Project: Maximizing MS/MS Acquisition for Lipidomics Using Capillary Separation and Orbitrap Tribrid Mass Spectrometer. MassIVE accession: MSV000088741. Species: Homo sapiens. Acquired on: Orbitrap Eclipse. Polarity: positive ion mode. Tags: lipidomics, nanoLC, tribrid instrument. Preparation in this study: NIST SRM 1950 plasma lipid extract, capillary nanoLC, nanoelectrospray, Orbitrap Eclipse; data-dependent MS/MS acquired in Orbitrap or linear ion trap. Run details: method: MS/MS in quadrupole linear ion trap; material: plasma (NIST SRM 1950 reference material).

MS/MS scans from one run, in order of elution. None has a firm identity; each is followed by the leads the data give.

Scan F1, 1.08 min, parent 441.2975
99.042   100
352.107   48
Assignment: Likely Maxacalcitol, C=C1C(=CC=C2CCCC3(C)C2CCC3C(C)OCCC(C)(C)O)CC(O)CC1O (C26H42O4, [M+Na]+). A better scan would help confirm this. (p = 0.87).
Fragment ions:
99.042 = C3H8NaO2+
Structure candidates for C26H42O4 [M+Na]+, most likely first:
Maxacalcitol, C=C1C(=CC=C2CCCC3(C)C2CCC3C(C)OCCC(C)(C)O)CC(O)CC1O, p=0.87
something else, p=0.13

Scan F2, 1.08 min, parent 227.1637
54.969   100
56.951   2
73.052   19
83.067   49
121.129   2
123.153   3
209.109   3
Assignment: Best ion formula, uncertain: C13H23O3+. A better scan would help confirm this. Some main peaks are unassigned, so the spectrum may be mixed.

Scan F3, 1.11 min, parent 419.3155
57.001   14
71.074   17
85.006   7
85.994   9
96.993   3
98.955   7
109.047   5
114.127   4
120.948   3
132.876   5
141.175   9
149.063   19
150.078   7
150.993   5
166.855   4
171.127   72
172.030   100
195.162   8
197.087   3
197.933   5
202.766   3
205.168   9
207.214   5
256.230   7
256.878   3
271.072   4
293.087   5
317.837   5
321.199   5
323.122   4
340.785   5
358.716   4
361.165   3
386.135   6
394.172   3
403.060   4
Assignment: Best ion formula, uncertain: C26H43O4+. Some main peaks are unassigned, so the spectrum may be mixed.
